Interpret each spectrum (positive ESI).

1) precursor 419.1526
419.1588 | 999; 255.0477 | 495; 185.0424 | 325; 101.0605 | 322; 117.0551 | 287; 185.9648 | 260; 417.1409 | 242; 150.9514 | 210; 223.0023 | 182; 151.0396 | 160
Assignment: Small ions: 117.0551 C5H9O3+, 101.0605 C5H9O2+. No formula scored well. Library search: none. RT 121 s.

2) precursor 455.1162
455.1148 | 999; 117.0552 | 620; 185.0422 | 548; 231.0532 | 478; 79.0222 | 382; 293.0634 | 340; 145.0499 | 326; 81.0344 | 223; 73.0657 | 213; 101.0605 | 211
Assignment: Mass differences fit C6H10O5 to 293.0634. Small ions: 117.0552 C5H9O3+, 101.0605 C5H9O2+, 81.0344 C5H5O+, 73.0657 C4H9O+. Tentative formulas, best first: C16H27N2O9S2+ (100% of fragment height). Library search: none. RT 124 s.

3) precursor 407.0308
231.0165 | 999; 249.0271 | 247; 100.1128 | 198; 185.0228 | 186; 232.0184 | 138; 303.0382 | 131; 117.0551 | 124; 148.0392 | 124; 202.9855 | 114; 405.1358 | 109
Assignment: Small ions: 117.0551 C5H9O3+, 100.1128 C6H14N+. Tentative formulas, best first: C14H16ClN2O8S+ (96% of fragment height). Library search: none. RT 118 s.

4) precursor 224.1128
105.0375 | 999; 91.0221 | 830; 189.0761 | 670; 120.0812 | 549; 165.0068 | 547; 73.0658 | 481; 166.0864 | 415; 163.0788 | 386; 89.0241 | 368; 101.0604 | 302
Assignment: Mass differences fit H2O + NH3 to 189.0761. Ion C8H18NO6+, likely [M+NH4]+ of C8H14O6; structure open. Some main peaks are unassigned, so the spectrum may be mixed. RT 119 s.

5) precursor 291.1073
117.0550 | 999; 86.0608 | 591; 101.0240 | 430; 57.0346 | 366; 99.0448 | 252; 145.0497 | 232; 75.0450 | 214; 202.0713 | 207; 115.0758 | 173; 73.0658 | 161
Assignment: Mass differences fit C6H10O4 to 145.0497, C6H8O6 to 115.0758. Best ion formula, uncertain: C12H19O8+. Estimated probability 0.72. RT 118 s.

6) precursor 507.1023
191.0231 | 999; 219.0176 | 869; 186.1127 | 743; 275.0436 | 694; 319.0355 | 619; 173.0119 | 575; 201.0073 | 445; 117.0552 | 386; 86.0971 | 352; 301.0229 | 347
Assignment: Small ions: 117.0552 C5H9O3+, 86.0971 C5H12N+. No formula scored well. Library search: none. RT 118 s.

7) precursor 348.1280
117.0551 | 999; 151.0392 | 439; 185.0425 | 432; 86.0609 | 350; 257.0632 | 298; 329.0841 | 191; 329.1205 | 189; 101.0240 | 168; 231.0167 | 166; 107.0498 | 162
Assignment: Best ion formula, uncertain: C12H23NNaO9+. Another ion of the same compound would help confirm this. Estimated probability 0.87. RT 119 s.

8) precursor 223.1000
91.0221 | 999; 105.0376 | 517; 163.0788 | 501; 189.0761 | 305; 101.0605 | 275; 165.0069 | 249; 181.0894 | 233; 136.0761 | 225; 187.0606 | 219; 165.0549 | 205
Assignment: Mass differences fit C2H2O to 181.0894, C2H4O2 to 163.0788. Small ions: 101.0605 C5H9O2+. Tentative formulas, best first: C9H19O4S+ (56% of fragment height). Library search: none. RT 121 s.

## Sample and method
Organism or sample type: Fusarium fujikuroi
MS platform: Q Exactive
Study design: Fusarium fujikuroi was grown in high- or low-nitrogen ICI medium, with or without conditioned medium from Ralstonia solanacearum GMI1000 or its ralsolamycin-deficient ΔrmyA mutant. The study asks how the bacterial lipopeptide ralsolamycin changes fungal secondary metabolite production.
Run details: treatment: conditioned medium of R. solanacearum ΔrmyA mutant (no ralsolamycin); material: culture extract; medium: high-nitrogen ICI medium (60 mM NH4NO3)
Study: Fusarium
Repository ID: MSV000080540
